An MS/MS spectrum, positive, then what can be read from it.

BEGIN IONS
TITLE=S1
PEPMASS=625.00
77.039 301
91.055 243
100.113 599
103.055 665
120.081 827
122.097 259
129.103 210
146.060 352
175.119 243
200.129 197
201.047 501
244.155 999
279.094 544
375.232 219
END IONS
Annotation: Likely inorganic or metal-containing ion. A better scan would help confirm this. Eluted at 1.5 min.

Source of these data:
Source given for the study: cover crops
Preparation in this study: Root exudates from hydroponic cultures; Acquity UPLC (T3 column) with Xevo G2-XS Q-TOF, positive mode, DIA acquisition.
Material: root exudate
Method: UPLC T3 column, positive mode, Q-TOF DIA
Setting: hydroponic
Dataset: CoverCrop RootExudates LCMS/MS DIA
